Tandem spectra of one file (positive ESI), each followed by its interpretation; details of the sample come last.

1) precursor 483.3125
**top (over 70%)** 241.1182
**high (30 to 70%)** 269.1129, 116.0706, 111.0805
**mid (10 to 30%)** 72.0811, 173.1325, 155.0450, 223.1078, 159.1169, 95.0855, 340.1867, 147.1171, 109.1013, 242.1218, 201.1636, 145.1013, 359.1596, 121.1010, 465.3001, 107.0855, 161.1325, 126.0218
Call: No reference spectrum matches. Formula: undetermined. Neutral losses: H2O to 465.3001. Fragments with one fitting formula: 173.1325 C13H17+, 161.1325 C12H17+, 159.1169 C12H15+, 155.0450 C6H7N2O3+, 147.1171 C11H15+, 145.1013 C11H13+, 116.0706 C5H10NO2+, 109.1013 C8H13+, 107.0855 C8H11+, 95.0855 C7H11+, 72.0811 C4H10N+. RT 3.2 min.

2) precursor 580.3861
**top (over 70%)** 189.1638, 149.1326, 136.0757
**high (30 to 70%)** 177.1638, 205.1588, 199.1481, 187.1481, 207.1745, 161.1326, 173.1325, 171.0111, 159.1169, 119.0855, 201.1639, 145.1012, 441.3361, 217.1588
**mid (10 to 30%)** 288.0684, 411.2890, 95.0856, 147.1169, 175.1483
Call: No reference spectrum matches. Formula: undetermined. Fragments with one fitting formula: 173.1325 C13H17+, 161.1326 C12H17+, 159.1169 C12H15+, 149.1326 C11H17+, 147.1169 C11H15+, 145.1012 C11H13+, 119.0855 C9H11+, 95.0856 C7H11+. RT 3.2 min.

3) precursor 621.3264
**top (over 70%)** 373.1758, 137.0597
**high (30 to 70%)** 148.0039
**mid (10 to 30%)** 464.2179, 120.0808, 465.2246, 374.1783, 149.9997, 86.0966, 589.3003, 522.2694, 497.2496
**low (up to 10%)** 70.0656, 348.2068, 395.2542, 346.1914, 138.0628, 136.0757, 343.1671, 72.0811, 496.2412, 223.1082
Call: Best ion formula, uncertain: C34H45N4O7+. RT 3.2 min.
Chance of each structure for C34H44N4O7 [M+H]+: CCC1=C(C)C(Cc2[nH]c(C=C3N=C(C=C4NC(=O)C(C)C4C(C)OC)C(C)=C3CCC(=O)O)c(CCC(=O)O)c2C)NC1=O (in silico) (0.12); none of these (0.88)
Assigned peaks: 70.0656 = C4H8N+; 86.0966 = C5H12N+; 120.0808 = C8H10N+; 136.0757 = C8H10NO+; 137.0597 = C8H9O2+; 346.1914 = C22H24N3O+; 348.2068 = C22H26N3O+; 373.1758 = C20H25N2O5+; 395.2542 = C21H35N2O5+; 464.2179 = C26H30N3O5+; 465.2246 = C28H33O6+; 497.2496 = C27H35N3O6+•; 522.2694 = C30H38N2O6+•; 589.3003 = C33H41N4O6+ (CH4O lost)

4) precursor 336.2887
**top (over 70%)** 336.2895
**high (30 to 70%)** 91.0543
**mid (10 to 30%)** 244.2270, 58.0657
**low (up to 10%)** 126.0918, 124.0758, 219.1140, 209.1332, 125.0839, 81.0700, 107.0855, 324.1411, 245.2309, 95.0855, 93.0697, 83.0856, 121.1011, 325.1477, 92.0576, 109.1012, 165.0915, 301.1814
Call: Ion C21H38NO2+, likely [M]+ of C21H38NO2; structure open. RT 3.2 min.
Chance of each structure for C21H38NO2 [M]+: C[N+](C)(CCCCCCCCCCC(O)CO)Cc1ccccc1 (in silico) (0.22); none of these (0.78)
Assigned peaks: 58.0657 = C3H8N+; 81.0700 = C6H9+; 83.0856 = C6H11+; 91.0543 = C7H7+; 93.0697 = C7H9+; 95.0855 = C7H11+; 107.0855 = C8H11+; 109.1012 = C8H13+; 124.0758 = C7H10NO+; 126.0918 = C7H12NO+; 165.0915 = C10H13O2+; 244.2270 = C14H30NO2+ (C7H8 lost); 336.2895 = C21H38NO2+ (precursor)

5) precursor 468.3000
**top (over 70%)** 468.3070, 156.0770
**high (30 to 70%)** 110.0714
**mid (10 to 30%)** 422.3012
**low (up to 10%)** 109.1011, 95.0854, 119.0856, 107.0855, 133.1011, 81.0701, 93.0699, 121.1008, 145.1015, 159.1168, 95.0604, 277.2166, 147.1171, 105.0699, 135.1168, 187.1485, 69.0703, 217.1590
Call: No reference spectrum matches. Formula: undetermined. Fragments with one fitting formula: 159.1168 C12H15+, 147.1171 C11H15+, 145.1015 C11H13+, 135.1168 C10H15+, 133.1011 C10H13+, 119.0856 C9H11+, 109.1011 C8H13+, 107.0855 C8H11+, 105.0699 C8H9+, 95.0854 C7H11+, 95.0604 C5H7N2+, 93.0699 C7H9+, 81.0701 C6H9+, 69.0703 C5H9+. RT 3.2 min.

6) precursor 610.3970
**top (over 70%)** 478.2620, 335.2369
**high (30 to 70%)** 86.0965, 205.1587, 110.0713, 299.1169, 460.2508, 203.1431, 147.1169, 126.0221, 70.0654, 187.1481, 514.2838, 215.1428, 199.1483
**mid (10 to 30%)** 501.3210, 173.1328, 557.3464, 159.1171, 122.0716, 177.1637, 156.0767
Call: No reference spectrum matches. Formula: undetermined. Fragments with one fitting formula: 173.1328 C13H17+, 159.1171 C12H15+, 147.1169 C11H15+, 86.0965 C5H12N+, 70.0654 C4H8N+. Commonly read as 86.0965 (leucine or isoleucine immonium), 70.0654 (proline immonium), though other structures fit. RT 3.2 min.

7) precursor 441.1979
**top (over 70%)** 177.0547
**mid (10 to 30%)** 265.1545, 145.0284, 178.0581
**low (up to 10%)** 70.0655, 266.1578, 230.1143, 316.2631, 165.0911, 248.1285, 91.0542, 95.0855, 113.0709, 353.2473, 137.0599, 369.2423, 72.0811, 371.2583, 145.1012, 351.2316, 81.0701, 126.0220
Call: Likely Diferuloyl putrescine, COc1cc(C=CC(=O)NCCCCNC(=O)C=Cc2ccc(O)c(OC)c2)ccc1O (C24H28N2O6, [M+H]+). Class: Cinnamic acids and derivatives. RT 3.2 min.
Chance of each structure for C24H28N2O6 [M+H]+: Diferuloyl putrescine, COc1cc(C=CC(=O)NCCCCNC(=O)C=Cc2ccc(O)c(OC)c2)ccc1O (0.81); none of these (0.19)
Assigned peaks: 70.0655 = C4H8N+; 145.0284 = C9H5O2+; 165.0911 = C10H13O2+; 177.0547 = C10H9O3+ feruloyl acylium; 265.1545 = C14H21N2O3+ from *NCCCCNC(=O)C=Cc1ccc(O)c(OC)c1

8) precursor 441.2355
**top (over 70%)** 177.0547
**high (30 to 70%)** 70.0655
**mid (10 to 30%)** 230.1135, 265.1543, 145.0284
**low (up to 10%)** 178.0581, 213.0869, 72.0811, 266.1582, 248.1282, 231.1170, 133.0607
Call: Ion C20H33N4O7+, likely [M+H]+ of C20H32N4O7; structure open. RT 3.2 min.
Assigned peaks: 70.0655 = C4H8N+; 72.0811 = C4H10N+; 145.0284 = C9H5O2+; 177.0547 = C10H9O3+; 213.0869 = C9H13N2O4+; 230.1135 = C9H16N3O4+; 265.1543 = C14H21N2O3+

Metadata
Organism: Mus musculus
MS platform: Q Exactive
Preparation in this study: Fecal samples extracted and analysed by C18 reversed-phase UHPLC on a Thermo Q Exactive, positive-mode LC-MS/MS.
Medium: high-fat diet
Method: C18 RP UHPLC, Q Exactive, positive mode
Treatment: control (no sleep disruption)
Strain: C57BL/6N
Time: day 4 of sleep disruption
Material: feces
Latitude and longitude as deposited: 42.06 N, 87.67 W
Project: ONR MouseStudy
Tags: Sleep Disruption
MassIVE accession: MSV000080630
